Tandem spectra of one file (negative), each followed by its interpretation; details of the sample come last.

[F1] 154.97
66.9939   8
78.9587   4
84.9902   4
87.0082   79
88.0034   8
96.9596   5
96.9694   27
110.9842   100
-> Likely inorganic or metal-containing ion. Estimated probability 0.80. tR 12.4 min. Energy setting: 30.

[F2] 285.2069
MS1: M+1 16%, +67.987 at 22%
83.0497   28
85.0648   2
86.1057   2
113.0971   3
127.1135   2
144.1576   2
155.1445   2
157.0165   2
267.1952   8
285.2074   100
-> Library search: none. No confident formula. Fragments with one fitting formula: 113.0971 C7H13O-, 83.0497 C5H7O-. tR 12.3 min. Energy setting: 30.

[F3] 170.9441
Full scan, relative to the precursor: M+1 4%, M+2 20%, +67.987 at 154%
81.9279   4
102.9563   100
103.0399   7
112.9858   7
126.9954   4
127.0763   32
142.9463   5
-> Likely inorganic or metal-containing ion. Estimated probability 0.80. tR 12.2 min. Energy setting: 30.

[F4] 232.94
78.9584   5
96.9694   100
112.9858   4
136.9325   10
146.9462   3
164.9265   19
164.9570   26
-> Likely inorganic or metal-containing ion. Estimated probability 0.80. tR 12.3 min. Energy setting: 30.

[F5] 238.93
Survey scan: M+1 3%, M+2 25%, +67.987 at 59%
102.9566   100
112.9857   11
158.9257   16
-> Likely inorganic or metal-containing ion. Estimated probability 0.80. tR 12.2 min. Energy setting: 30.

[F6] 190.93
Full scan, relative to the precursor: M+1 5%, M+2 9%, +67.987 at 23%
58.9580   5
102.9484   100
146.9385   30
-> Likely inorganic or metal-containing ion. Estimated probability 0.80. tR 12.1 min. Energy setting: 30.

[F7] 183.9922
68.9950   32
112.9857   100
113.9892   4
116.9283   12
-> Best ion formula, uncertain: C3HF6O2-. What was isolated is the M+1 isotope of that ion. Estimated probability 0.60. tR 12.2 min. Energy setting: 30.

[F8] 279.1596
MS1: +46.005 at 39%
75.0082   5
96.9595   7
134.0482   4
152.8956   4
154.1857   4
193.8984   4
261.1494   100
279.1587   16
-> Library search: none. No confident formula. tR 12.2 min. Energy setting: 30.

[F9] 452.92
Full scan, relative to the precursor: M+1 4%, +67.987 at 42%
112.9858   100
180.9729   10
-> Likely inorganic or metal-containing ion. Estimated probability 0.80. tR 12.2 min. Energy setting: 30.

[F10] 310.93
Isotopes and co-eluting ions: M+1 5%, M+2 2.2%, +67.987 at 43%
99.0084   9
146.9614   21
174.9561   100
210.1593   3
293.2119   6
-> Likely inorganic or metal-containing ion. Estimated probability 0.80. tR 12.1 min. Energy setting: 30.

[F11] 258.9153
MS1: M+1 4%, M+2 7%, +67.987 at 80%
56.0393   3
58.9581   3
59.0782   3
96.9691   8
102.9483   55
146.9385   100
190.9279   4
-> Likely inorganic or metal-containing ion. Estimated probability 0.80. tR 12.4 min. Energy setting: 30.

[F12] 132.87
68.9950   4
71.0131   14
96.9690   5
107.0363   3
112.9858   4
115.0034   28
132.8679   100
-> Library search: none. No confident formula. tR 12.4 min. Energy setting: 30.

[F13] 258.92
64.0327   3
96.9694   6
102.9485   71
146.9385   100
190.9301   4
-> Likely inorganic or metal-containing ion. Estimated probability 0.80. tR 12.2 min. Energy setting: 30.

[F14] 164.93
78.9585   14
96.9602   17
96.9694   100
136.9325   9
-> Likely inorganic or metal-containing ion. Estimated probability 0.80. tR 12.2 min. Energy setting: 30.

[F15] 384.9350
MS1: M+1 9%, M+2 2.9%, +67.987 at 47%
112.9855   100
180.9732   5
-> Likely salt cluster ion: C6O6F9Na2-. Estimated probability 0.96. tR 12.3 min. Energy setting: 30.

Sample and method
Species: Zea mays
Mass spectrometer: Thermo Q Exactive Orbitrap
Preparation in this study: Reversed phase LC on ACE Excel 2 C18-PFP column (100 x 2.1 mm, 2 um), Thermo Q Exactive Orbitrap, positive and negative mode.
Material: Maize kernel
Method: negative mode
Time: 16 days after pollination
Treatment: control temperature (normal day / normal night)
Run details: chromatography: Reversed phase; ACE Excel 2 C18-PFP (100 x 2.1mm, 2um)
Project: 2014 Biotron Experiment Metabolites
Accession: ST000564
